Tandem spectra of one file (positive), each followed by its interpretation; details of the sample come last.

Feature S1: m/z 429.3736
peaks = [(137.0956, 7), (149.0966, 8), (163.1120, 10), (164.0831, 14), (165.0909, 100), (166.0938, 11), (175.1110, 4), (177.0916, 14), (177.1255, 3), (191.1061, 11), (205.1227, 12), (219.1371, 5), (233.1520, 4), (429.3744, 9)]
Ion C29H49O2+, likely [M+H]+ of C29H48O2; structure open. Class: Prenol lipids. Eluted at 10.1 min.
Candidates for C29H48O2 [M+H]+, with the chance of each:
- C=C(C)CCCC(C)CCCC(C)CCCC1(C)CCc2c(C)c(O)c(C)c(C)c2O1, p=0.30
- C=C(C)C(CCC(C)CCCC(C)C)CCC1(C)CCc2c(C)c(O)c(C)c(C)c2O1, p=0.03
- other, p=0.67
Annotated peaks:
- 137.0956 C9H13O+
- 149.0966 C10H13O+
- 163.1120 C11H15O+
- 164.0831 C10H12O2+•
- 165.0909 C10H13O2+
- 175.1110 C12H15O+
- 177.0916 C11H13O2+
- 191.1061 C12H15O2+
- 205.1227 C13H17O2+
- 219.1371 C14H19O2+
- 429.3744 precursor

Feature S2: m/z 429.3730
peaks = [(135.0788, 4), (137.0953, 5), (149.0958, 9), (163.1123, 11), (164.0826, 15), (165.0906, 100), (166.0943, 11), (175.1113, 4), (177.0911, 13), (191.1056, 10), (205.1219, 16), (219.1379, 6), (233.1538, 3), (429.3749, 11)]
Ion C29H49O2+, likely [M+H]+ of C29H48O2; structure open. Class: Prenol lipids. Eluted at 10.7 min.
Candidates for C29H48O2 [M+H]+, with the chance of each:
- C=C(C)CCCC(C)CCCC(C)CCCC1(C)CCc2c(C)c(O)c(C)c(C)c2O1, p=0.30
- C=C(C)C(CCC(C)CCCC(C)C)CCC1(C)CCc2c(C)c(O)c(C)c(C)c2O1, p=0.03
- other, p=0.67
Annotated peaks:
- 137.0953 C9H13O+
- 149.0958 C10H13O+
- 163.1123 C11H15O+
- 164.0826 C10H12O2+•
- 165.0906 C10H13O2+
- 177.0911 C11H13O2+
- 191.1056 C12H15O2+
- 205.1219 C13H17O2+
- 219.1379 C14H19O2+
- 429.3749 precursor

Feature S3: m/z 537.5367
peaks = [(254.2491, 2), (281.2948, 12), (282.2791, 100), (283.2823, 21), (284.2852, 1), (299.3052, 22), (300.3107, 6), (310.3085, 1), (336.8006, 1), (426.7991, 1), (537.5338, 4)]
[M+H]+ of C34H68N2O2; a weak lead is N-[2-(hexadecanoylamino)ethyl]hexadecanamide, CCCCCCCCCCCCCCCC(=O)NCCNC(=O)CCCCCCCCCCCCCCC or something close to it. Class: Fatty Acyls. Eluted at 10.9 min.
Candidates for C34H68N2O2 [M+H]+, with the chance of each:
- N-[2-(hexadecanoylamino)ethyl]hexadecanamide, CCCCCCCCCCCCCCCC(=O)NCCNC(=O)CCCCCCCCCCCCCCC, p=0.40
- other, p=0.60
Annotated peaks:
- 281.2948 C18H37N2+
- 282.2791 C18H36NO+
- 299.3052 C18H39N2O+
- 537.5338 precursor

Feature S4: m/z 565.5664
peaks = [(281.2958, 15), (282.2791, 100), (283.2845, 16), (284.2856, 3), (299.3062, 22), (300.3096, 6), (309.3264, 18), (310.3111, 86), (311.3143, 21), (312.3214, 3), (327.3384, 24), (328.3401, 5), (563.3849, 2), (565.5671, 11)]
[M+H]+ of C36H72N2O2; a weak lead is N-[2-(hexadecanoylamino)ethyl]octadecanamide, CCCCCCCCCCCCCCCCCC(=O)NCCNC(=O)CCCCCCCCCCCCCCC or something close to it. Class: Fatty Acyls. Eluted at 11.1 min.
Candidates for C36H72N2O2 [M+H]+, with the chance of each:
- N-[2-(hexadecanoylamino)ethyl]octadecanamide, CCCCCCCCCCCCCCCCCC(=O)NCCNC(=O)CCCCCCCCCCCCCCC, p=0.43
- other, p=0.57
Annotated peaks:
- 281.2958 C18H37N2+
- 282.2791 C18H36NO+
- 299.3062 C18H39N2O+
- 309.3264 C20H41N2+
- 310.3111 C20H40NO+
- 327.3384 C20H43N2O+
- 565.5671 precursor

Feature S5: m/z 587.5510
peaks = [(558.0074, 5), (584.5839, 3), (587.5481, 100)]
Composition C36H72N2NaO2+; not identified further. This ion alone may not settle the call. Eluted at 11.2 min.

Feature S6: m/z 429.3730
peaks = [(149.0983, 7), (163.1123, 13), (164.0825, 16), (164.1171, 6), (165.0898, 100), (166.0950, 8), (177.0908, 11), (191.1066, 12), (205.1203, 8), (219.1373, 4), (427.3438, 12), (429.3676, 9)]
Best ion formula, uncertain: C29H49O2+. This scan alone may not settle the call. Eluted at 11.2 min.

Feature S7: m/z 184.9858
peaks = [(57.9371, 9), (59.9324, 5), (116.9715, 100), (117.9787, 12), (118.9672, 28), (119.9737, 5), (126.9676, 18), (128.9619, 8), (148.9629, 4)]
Likely inorganic or metal-containing ion. Eluted at 11.3 min.

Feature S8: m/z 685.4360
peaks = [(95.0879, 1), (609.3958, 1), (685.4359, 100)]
Best ion formula, uncertain: C42H63NaO4P+. This ion alone may not settle the call. Eluted at 11.8 min.

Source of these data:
MS platform: maXis
Run type: blank
Method: no injection blank
Data set: GFOP - Food - Plate15 grain
